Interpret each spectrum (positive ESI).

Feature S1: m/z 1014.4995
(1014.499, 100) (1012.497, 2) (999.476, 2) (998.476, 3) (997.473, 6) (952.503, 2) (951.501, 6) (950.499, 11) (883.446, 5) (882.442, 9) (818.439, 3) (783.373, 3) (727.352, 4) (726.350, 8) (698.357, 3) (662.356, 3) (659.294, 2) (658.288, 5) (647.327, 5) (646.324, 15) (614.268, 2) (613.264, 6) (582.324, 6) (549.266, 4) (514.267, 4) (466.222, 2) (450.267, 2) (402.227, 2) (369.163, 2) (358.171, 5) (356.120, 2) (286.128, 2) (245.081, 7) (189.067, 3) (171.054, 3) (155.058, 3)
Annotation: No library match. No formula scored well. Losses from the precursor: NH3 to 997.473. Eluted at 160 s.

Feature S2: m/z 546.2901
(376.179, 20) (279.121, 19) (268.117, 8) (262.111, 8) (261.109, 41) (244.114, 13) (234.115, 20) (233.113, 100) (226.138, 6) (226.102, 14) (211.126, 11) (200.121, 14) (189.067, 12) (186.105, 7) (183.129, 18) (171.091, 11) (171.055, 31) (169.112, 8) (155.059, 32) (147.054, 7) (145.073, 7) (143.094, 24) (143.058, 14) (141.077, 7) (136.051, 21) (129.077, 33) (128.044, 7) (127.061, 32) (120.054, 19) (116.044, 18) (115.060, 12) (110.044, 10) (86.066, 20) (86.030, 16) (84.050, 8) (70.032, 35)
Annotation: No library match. No formula scored well. Low-mass fragments fit 171.091 C11H11N2+, 141.077 C5H9N4O+. Eluted at 163 s.

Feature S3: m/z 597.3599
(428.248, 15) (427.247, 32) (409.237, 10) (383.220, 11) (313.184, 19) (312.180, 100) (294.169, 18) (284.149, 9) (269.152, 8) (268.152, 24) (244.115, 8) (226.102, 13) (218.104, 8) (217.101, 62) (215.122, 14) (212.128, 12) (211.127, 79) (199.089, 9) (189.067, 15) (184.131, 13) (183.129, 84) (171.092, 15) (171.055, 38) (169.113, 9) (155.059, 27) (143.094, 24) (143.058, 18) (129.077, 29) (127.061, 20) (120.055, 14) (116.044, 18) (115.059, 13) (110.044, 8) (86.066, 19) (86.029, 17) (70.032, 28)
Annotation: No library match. No formula scored well. Low-mass fragments fit 171.092 C11H11N2+. Eluted at 165 s.

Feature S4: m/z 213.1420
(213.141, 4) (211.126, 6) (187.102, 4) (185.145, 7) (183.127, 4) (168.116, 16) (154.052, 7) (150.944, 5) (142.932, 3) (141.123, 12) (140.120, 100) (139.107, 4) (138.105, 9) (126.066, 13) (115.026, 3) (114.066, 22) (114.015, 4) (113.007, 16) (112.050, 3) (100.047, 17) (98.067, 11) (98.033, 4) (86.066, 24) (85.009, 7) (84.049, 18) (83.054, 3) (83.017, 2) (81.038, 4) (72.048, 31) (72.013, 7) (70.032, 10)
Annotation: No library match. No formula scored well. Eluted at 181 s.

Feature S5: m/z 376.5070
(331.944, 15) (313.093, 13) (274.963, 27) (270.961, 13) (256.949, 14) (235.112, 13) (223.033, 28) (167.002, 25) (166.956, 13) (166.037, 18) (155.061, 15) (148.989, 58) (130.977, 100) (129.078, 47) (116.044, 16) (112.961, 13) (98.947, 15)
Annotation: Reads as inorganic or metal-containing ion. This scan alone may not settle the call. Eluted at 233 s.

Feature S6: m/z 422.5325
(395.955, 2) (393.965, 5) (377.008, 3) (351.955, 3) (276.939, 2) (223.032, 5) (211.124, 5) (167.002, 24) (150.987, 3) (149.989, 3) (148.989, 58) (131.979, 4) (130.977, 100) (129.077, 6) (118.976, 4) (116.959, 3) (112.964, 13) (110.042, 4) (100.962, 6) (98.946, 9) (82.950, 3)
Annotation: Reads as inorganic or metal-containing ion. Eluted at 241 s.

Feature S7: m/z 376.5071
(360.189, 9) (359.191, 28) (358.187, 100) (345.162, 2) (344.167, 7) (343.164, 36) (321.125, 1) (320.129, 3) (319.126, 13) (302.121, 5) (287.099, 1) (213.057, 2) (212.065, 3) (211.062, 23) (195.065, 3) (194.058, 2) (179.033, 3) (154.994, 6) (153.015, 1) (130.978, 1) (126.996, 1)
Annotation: Reads as inorganic or metal-containing ion. This scan alone may not settle the call. Eluted at 274 s.

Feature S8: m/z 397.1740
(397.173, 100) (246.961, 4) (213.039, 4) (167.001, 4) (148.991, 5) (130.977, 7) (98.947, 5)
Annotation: Best ion formula, uncertain: C20H26N2NaO5+. This scan alone may not settle the call. Eluted at 277 s.

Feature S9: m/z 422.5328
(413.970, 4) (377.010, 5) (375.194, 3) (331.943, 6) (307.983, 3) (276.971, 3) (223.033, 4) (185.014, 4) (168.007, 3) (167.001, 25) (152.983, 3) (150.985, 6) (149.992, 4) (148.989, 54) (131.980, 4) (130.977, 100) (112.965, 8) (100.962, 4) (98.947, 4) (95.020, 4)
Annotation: Reads as inorganic or metal-containing ion. Eluted at 281 s.

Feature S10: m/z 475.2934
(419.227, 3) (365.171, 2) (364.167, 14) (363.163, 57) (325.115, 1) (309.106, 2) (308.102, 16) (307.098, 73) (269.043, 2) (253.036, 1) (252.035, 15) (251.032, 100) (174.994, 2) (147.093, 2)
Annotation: Best ion formula, uncertain: C26H35N8O+. This ion alone may not settle the call. Much of the strong signal is not assigned to this ion. Eluted at 340 s.

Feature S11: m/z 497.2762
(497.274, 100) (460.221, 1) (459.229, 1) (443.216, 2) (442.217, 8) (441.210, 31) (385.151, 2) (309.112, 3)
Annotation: Best ion formula, uncertain: C26H34N8NaO+. This scan alone may not settle the call. Eluted at 341 s.

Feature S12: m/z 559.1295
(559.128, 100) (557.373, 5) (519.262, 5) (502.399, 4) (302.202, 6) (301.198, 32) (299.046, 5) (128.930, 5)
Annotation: Best ion formula, uncertain: C26H25ClN6NaO3S+. This scan alone may not settle the call. Eluted at 372 s.

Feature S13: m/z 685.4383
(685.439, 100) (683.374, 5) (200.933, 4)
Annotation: Composition C42H63NaO4P+; not identified further. This ion alone may not settle the call. Eluted at 387 s.

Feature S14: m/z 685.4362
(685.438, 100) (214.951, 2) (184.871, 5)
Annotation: Best ion formula, uncertain: C42H63NaO4P+. This scan alone may not settle the call. Eluted at 393 s.

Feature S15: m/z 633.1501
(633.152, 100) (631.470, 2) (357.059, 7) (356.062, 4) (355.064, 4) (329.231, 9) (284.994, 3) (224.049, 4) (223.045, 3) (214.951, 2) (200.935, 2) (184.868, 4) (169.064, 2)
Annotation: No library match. No formula scored well. Eluted at 394 s.

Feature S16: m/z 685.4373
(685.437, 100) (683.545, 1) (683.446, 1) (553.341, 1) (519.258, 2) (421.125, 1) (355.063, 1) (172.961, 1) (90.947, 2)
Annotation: Composition C42H63NaO4P+; not identified further. This ion alone may not settle the call. Eluted at 413 s.

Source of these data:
Organism listed for the study: Skin microbe isolates
Instrument: impact HD
Preparation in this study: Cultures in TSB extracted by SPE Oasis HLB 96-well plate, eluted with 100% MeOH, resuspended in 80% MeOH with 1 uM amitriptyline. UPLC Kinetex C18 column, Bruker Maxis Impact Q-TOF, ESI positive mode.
Medium: TSB
Setting: human skin isolate
Material: culture extract of skin isolate
Extract: SPE HLB, 100% MeOH elution
Dataset: Human Skin Microbiome Isolates
Repository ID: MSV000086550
